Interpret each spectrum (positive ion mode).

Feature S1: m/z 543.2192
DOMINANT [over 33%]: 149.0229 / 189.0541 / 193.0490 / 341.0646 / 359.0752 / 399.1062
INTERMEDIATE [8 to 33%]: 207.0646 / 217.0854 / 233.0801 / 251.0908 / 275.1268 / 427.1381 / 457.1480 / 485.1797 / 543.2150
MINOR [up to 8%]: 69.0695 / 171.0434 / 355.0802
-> Fragment formulas: 399.1062 C21H19O8+, 359.0752 C18H15O8+, 341.0646 C18H13O7+, 193.0490 C10H9O4+, 189.0541 C11H9O3+, 149.0229 C8H5O3+. Likely formula C29H34O10 ([M+H]+, ion C29H35O10+). Retention time: 16.2 min.

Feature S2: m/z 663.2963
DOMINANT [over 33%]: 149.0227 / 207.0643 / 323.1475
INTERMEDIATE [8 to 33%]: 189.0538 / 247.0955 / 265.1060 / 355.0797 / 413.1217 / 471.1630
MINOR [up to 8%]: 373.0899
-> Fragment formulas: 323.1475 C17H23O6+, 207.0643 C11H11O4+. Likely formula C34H46O13 ([M+H]+, ion C34H47O13+). Class: Carboxylic acids and derivatives. Retention time: 17.4 min.

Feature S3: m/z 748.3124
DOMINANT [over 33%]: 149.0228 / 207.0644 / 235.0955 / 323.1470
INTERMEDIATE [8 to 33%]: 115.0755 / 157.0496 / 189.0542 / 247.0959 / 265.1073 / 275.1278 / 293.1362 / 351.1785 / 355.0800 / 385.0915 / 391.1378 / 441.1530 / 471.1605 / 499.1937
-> Peaks explained: 323.1470 C17H23O6+, 207.0644 C11H11O4+. Likely formula C37H46O15 ([M+NH4]+, ion C37H50NO15+). Retention time: 18.0 min.

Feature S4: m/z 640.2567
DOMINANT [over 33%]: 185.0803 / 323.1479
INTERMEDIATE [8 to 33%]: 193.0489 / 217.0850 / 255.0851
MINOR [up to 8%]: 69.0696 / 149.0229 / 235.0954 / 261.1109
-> Main product ions: 323.1479 C17H23O6+, 185.0803 C9H13O4+. Likely formula C30H38O14 ([M+NH4]+, ion C30H42NO14+). Retention time: 15.7 min.

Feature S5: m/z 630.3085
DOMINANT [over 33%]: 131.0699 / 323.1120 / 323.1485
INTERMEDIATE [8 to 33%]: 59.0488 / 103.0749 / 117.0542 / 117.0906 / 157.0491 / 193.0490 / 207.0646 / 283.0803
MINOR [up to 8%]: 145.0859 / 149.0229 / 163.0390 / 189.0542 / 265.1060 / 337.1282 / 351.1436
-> Peaks explained: 323.1120 C16H19O7+, 131.0699 C6H11O3+. Likely formula C30H44O13 ([M+NH4]+, ion C30H48NO13+). Retention time: 15.5 min.

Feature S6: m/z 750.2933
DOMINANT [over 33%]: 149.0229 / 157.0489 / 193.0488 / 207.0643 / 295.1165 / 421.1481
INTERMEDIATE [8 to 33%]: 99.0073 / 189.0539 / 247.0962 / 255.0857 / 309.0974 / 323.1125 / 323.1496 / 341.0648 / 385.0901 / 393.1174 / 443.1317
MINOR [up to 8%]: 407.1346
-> Tentative formulas, best first: C36H48NO16+, score 0.42. Fragments with one fitting formula: 157.0489 C7H9O4+, 99.0073 C4H3O3+. Retention time: 16.8 min.

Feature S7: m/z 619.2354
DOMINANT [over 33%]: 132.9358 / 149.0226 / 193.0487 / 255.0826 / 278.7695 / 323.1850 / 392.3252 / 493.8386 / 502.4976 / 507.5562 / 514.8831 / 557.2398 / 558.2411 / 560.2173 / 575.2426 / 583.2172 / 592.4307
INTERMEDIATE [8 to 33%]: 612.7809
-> Ion formula probably C31H39O13+. Another ion of the same compound would help confirm this. Retention time: 15.3 min.

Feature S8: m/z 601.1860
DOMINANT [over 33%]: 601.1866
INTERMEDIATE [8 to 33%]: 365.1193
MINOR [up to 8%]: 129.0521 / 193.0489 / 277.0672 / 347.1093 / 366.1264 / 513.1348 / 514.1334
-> Main product ions: 513.1348 C24H26NaO11+, 365.1193 C16H22NaO8+, 347.1093 C16H20NaO7+, 277.0672 C12H14NaO6+. Likely O=C(OCCOCCO)c1ccccc1C(=O)OCCOCCOC(=O)c1ccccc1C(=O)OCCOCCO (C28H34O13, [M+Na]+). Class: Carboxylic acids and derivatives. Retention time: 11.0 min.
Candidates for C28H34O13 [M+Na]+, with the chance of each: 72% O=C(OCCOCCO)c1ccccc1C(=O)OCCOCCOC(=O)c1ccccc1C(=O)OCCOCCO; 28% other

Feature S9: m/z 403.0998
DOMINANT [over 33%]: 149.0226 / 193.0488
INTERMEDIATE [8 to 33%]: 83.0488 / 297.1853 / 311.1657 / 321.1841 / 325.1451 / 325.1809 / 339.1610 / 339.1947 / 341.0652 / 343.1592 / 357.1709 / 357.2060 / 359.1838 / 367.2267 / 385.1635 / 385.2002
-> Fragment formulas: 341.0652 C18H13O7+, 193.0488 C10H9O4+, 149.0226 C8H5O3+, 83.0488 C5H7O+. Likely formula C20H18O9 ([M+H]+, ion C20H19O9+). Retention time: 10.8 min.

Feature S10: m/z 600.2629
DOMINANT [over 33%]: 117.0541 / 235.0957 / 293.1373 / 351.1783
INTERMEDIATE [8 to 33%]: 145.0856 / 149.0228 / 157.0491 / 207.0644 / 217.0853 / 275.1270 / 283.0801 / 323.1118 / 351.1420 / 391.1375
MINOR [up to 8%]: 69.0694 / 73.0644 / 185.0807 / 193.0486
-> Tentative formulas, best first: C28H42NO13+, score 0.41. Fragments with one fitting formula: 157.0491 C7H9O4+, 145.0856 C7H13O3+, 117.0541 C5H9O3+, 73.0644 C4H9O+, 69.0694 C5H9+. Retention time: 16.1 min.

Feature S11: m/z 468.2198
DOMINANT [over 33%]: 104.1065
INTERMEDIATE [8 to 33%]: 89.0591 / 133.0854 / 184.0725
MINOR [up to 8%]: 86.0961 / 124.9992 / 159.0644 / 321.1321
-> Ion formula probably C23H34NO9+. Another ion of the same compound would help confirm this. Retention time: 17.6 min.

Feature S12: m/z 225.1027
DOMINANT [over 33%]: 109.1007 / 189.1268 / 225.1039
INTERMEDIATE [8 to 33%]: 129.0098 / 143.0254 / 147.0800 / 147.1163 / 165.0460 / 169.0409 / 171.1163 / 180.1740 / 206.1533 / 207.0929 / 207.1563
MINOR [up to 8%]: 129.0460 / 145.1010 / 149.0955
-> Fragments: 207.0929 C13H16Cl+, 189.1268 C13H17O+, 171.1163 C13H15+, 169.0409 C9H10ClO+, 147.0800 C10H11O+, 109.1007 C8H13+. Likely formula C13H17ClO ([M+H]+, ion C13H18ClO+). Retention time: 12.3 min.

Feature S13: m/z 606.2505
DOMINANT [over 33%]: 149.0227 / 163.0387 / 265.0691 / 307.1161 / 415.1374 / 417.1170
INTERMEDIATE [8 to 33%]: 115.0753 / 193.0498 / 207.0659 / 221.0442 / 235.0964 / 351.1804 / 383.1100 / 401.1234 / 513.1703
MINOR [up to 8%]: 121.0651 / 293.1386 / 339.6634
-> Ion formula probably C30H40NO12+. This scan alone may not settle the call. Retention time: 18.2 min.

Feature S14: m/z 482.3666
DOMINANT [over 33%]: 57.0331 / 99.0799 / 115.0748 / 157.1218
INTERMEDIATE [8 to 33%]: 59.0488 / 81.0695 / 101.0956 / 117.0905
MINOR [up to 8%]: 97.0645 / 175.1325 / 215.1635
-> Fragment formulas: 157.1218 C9H17O2+, 57.0331 C3H5O+. Likely formula C24H48O8 ([M+NH4]+, ion C24H52NO8+). Class: Organooxygen compounds. Retention time: 16.1 min.
Candidates for C24H48O8 [M+NH4]+, with the chance of each: 22% C=CCOCC(C)OCC(C)OCC(C)OCC(C)OCC(C)OCC(C)OCC(C)O (in silico); 78% other

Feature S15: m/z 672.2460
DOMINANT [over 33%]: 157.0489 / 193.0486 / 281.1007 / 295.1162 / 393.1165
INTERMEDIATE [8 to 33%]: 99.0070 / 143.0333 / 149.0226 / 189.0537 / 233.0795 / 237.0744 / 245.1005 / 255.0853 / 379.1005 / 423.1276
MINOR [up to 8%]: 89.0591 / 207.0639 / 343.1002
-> Assigned ions: 193.0486 C10H9O4+, 157.0489 C7H9O4+. Likely formula C30H38O16 ([M+NH4]+, ion C30H42NO16+). Retention time: 13.1 min.

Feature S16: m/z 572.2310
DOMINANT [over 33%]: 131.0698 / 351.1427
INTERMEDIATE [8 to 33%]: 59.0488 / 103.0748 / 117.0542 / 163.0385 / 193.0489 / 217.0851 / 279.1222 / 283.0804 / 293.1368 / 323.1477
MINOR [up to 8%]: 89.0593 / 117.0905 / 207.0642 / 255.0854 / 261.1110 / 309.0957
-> Tentative formulas, best first: C26H38NO13+, score 0.87. If right, neutral C26H34O13, [M+NH4]+. If C26H38NO13+: peaks explained: 351.1427 C18H23O7+, 323.1477 C17H23O6+, 283.0804 C13H15O7+, 193.0489 C10H9O4+, 131.0698 C6H11O3+, 117.0542 C5H9O3+. Retention time: 14.2 min.

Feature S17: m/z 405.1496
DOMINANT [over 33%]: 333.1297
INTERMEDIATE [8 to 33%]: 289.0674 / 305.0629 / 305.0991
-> Tentative formulas, best first: C19H26NaO8+, score 0.60. If right, neutral C19H26O8, [M+Na]+. If C19H26NaO8+: main product ions: 333.1297 C16H22NaO6+, 305.0991 C14H18NaO6+, 305.0629 C13H14NaO7+, 289.0674 C13H14NaO6+. Retention time: 12.5 min.

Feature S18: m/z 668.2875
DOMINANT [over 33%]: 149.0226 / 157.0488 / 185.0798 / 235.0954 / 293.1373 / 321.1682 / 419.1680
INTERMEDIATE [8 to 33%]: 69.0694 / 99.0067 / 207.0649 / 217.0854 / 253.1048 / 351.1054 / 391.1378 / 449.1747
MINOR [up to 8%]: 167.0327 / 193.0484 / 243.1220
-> Likely formula C32H42O14 ([M+NH4]+, ion C32H46NO14+). This scan alone may not settle the call. Retention time: 17.5 min.

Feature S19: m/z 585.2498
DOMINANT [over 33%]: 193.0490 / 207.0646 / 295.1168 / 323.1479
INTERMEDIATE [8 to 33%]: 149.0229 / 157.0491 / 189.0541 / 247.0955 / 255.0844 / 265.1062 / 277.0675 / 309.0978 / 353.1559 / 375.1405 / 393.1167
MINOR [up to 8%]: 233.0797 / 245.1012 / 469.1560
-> Fragments with one fitting formula: 157.0491 C7H9O4+. Retention time: 13.5 min.

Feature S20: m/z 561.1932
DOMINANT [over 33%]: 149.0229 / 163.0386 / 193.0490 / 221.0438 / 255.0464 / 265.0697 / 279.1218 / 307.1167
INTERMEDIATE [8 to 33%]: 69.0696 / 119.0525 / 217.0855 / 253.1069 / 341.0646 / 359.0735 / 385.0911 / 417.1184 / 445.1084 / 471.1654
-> Peaks explained: 279.1218 C15H19O5+, 149.0229 C8H5O3+. Likely formula C28H32O12 ([M+H]+, ion C28H33O12+). Class: Carboxylic acids and derivatives. Retention time: 16.6 min.

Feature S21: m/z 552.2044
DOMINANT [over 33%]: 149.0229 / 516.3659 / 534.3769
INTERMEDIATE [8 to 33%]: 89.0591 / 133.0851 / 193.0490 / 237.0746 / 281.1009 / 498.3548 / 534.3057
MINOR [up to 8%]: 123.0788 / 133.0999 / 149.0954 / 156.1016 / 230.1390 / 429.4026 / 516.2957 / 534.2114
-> Fragments: 281.1009 C14H17O6+, 193.0490 C10H9O4+, 149.0229 C8H5O3+, 89.0591 C4H9O2+. Likely formula C26H30O12 ([M+NH4]+, ion C26H34NO12+). Retention time: 10.8 min.

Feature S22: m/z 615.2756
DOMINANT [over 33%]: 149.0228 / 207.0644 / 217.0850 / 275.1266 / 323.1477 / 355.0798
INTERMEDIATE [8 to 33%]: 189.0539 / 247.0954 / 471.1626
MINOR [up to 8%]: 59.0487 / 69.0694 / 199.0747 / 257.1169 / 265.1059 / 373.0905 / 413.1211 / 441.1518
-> Fragment formulas: 355.0798 C19H15O7+, 323.1477 C17H23O6+, 207.0644 C11H11O4+, 149.0228 C8H5O3+. Ion formula probably C33H43O11+. Retention time: 17.7 min.

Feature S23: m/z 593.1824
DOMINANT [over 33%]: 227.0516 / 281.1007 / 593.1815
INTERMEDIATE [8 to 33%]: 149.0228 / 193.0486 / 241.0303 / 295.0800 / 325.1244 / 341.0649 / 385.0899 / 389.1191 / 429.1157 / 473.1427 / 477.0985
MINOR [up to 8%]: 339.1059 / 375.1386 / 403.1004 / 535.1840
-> Ion formula probably C28H33O14+. Another ion of the same compound would help confirm this. Retention time: 11.8 min.

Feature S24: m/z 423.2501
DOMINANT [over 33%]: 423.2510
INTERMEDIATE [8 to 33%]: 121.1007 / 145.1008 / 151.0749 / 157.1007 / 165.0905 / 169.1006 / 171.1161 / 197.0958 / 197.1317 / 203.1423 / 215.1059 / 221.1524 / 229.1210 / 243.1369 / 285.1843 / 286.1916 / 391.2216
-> Fragment formulas: 203.1423 C14H19O+, 197.1317 C15H17+, 165.0905 C10H13O2+. Composition C27H35O4+; not identified further. Retention time: 10.7 min.

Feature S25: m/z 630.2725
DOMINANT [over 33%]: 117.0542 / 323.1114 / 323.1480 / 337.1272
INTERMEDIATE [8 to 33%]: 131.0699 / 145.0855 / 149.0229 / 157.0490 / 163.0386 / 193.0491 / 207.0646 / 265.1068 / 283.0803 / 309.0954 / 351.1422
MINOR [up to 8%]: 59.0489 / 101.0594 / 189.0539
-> Tentative formulas, best first: C29H44NO14+, score 0.80. If right, neutral C29H40O14, [M+NH4]+. If C29H44NO14+: main product ions: 337.1272 C17H21O7+, 323.1480 C17H23O6+, 323.1114 C16H19O7+, 283.0803 C13H15O7+, 207.0646 C11H11O4+, 117.0542 C5H9O3+. Retention time: 15.7 min.

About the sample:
Source given for the study: environmental samples
Mass spectrometer: LTQ Orbitrap Elite
Preparation in this study: 1 L bulk water filtered (0.2 um), dissolved organic matter extracted by solid phase extraction on PPL (200 mg); LTQ Orbitrap Elite LC-MS.
Material: bulk seawater dissolved organic matter
Extract: solid phase extraction, PPL 200 mg
Title: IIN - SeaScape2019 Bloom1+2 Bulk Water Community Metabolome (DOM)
